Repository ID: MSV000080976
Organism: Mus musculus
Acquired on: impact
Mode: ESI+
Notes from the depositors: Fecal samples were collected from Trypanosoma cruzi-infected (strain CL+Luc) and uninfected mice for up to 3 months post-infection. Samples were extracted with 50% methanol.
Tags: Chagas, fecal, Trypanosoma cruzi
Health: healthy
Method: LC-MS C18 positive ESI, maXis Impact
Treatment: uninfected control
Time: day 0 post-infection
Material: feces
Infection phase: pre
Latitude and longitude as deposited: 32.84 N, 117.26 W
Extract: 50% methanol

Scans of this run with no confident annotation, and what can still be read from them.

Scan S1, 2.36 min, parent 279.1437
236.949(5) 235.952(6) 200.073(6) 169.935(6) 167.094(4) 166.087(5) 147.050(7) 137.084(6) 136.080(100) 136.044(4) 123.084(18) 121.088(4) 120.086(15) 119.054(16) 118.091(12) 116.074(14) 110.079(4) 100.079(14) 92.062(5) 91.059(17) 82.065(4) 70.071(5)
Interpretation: Ion formula probably C12H23O7+. The call may need more than this one scan. Some main peaks are unassigned, so the spectrum may be mixed.

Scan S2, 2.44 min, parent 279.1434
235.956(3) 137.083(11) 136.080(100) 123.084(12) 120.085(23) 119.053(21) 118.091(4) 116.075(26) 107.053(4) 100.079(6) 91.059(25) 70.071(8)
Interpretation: Ion formula probably C12H23O7+. The call may need more than this one scan. Some main peaks are unassigned, so the spectrum may be mixed.

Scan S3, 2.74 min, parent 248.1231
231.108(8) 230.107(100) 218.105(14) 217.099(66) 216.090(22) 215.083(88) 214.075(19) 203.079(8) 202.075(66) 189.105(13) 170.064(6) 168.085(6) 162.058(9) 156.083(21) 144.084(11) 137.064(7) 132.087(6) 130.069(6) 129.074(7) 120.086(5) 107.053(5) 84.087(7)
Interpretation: Likely metal adduct ion. (p = 0.51)

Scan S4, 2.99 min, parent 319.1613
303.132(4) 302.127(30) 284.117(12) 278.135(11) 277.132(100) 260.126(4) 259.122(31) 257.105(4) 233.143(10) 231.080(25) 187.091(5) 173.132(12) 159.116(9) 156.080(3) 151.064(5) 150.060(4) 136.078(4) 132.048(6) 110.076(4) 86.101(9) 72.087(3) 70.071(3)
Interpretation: Likely metal adduct ion. (p = 0.55)

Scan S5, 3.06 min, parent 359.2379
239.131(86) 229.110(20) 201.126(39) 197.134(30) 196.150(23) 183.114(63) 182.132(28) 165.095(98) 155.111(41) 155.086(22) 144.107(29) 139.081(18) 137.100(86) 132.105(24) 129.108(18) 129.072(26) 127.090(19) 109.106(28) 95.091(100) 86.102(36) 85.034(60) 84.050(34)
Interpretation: Unknown.

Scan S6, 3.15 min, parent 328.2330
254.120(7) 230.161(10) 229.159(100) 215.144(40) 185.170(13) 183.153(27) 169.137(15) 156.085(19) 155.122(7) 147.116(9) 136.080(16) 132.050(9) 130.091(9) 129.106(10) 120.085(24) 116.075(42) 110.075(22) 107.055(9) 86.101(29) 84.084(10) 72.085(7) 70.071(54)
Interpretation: Ion formula probably C14H34NO7+. The call may need more than this one scan. Some main peaks are unassigned, so the spectrum may be mixed.

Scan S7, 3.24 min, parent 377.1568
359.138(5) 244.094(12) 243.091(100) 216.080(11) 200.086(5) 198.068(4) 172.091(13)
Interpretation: Candidate ion formulas, none certain: C19H25N2O4S+ (score 0.14, explains 87%).

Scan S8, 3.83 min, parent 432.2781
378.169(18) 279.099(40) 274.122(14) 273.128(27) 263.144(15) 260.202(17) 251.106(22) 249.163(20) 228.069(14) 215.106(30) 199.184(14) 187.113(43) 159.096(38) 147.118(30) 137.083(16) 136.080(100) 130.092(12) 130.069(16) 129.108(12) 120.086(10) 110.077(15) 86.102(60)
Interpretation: Ion formula probably C25H38NO5+. The call may need more than this one scan. Some main peaks are unassigned, so the spectrum may be mixed.

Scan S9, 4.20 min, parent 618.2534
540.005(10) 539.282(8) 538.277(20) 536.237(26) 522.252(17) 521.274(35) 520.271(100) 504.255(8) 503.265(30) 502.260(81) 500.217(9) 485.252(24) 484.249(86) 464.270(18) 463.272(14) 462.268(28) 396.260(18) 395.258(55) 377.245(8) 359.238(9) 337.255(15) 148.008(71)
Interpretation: Ion formula probably C26H46NNaO10PS+. (p = 0.58).
Peak formulas, by exact mass: 148.008 C4H6NO3S+
Possible structures for C26H46NO10PS [M+Na]+ (probability): CC(CCC(=O)NCCS(=O)(=O)O)C1CCC2C3C(O)CC4CC(OP(=O)(O)O)CCC4(C)C3CC(O)C12C 15%; other 85%

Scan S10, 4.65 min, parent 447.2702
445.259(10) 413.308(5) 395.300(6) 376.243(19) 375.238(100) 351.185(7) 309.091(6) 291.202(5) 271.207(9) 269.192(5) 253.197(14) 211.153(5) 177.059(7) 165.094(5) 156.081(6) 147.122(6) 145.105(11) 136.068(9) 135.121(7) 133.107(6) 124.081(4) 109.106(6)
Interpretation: Ion formula probably C24H40NaO6+. This ion alone may not settle the call.

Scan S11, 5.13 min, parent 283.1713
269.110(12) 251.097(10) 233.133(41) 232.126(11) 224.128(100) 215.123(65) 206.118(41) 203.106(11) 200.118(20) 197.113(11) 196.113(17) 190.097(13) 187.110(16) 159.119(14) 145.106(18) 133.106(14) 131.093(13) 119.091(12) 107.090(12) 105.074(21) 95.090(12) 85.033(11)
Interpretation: Unassigned.

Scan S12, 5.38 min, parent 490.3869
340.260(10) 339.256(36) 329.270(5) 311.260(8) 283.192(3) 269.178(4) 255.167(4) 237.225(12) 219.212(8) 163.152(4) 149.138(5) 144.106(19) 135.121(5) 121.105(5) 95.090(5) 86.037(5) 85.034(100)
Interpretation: Ion formula probably C30H52NO4+. This scan alone may not settle the call.

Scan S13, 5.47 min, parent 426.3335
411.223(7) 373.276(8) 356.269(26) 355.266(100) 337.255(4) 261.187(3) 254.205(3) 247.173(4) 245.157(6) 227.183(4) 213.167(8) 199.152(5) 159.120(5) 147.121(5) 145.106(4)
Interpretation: Candidate ion formulas, none certain: C23H44N3O4+ (score 0.09, explains 51%).

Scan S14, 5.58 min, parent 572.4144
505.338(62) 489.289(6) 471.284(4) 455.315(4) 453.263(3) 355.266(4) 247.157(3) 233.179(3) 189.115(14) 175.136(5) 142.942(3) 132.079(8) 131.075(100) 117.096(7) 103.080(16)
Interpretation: Ion formula probably C31H58NO8+. The call may need more than this one scan. (p = 0.61).
Peak formulas, by exact mass: 189.115 C9H17O4+

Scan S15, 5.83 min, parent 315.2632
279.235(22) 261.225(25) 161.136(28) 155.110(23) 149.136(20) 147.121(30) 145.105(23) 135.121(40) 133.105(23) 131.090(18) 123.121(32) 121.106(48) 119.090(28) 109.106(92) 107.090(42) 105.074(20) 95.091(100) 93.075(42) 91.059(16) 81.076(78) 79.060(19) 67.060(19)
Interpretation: Ion formula probably C17H35N2O3+. The call may need more than this one scan. Some main peaks are unassigned, so the spectrum may be mixed.

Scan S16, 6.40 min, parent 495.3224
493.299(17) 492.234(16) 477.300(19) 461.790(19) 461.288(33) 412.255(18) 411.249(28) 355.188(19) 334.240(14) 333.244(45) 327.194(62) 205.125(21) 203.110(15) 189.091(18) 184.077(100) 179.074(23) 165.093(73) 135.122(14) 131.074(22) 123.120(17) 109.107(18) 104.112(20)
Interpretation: Ion formula probably C23H48N2O7P+. This ion alone may not settle the call. (p = 0.81).
Peak formulas, by exact mass: 355.188 C15H32O7P+; 334.240 C20H32NO3+; 333.244 C21H33O3+; 327.194 C14H32O6P+; 205.125 C13H17O2+; 189.091 C12H13O2+; 184.077 C12H10NO+; 165.093 C10H13O2+

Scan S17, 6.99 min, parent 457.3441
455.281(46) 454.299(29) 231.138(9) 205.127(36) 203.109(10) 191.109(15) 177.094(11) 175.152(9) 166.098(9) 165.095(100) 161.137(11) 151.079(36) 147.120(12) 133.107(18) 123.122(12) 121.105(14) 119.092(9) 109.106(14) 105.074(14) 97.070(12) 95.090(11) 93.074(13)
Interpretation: No annotation.

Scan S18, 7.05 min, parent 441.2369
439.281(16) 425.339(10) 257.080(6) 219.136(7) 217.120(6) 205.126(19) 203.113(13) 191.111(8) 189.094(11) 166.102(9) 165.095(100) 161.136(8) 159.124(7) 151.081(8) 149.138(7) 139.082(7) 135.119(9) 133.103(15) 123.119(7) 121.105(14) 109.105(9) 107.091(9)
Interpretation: Unknown.

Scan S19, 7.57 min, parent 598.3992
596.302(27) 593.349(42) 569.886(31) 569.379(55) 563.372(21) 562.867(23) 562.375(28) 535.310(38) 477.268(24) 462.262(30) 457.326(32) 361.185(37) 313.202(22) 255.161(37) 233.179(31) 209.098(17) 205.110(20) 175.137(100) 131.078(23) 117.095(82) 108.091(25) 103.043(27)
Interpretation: Precursor loses 2 H2O to 562.375.

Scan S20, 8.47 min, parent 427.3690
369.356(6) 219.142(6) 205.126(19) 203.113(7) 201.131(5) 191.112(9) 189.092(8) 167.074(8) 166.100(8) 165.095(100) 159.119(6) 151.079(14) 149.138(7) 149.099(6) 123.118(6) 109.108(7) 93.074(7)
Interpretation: Unassigned.

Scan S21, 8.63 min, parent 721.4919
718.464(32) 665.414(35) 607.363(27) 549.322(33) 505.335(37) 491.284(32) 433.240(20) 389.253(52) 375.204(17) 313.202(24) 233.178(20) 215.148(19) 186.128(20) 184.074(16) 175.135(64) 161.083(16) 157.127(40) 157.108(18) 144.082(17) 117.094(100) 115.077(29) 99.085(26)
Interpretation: Not annotated.

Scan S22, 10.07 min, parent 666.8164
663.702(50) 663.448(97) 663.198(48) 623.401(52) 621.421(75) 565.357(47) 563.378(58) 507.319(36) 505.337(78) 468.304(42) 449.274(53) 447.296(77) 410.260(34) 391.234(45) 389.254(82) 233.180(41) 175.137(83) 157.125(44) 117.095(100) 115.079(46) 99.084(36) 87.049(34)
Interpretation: Likely inorganic or metal-containing ion. This scan alone may not settle the call. (p = 0.72)
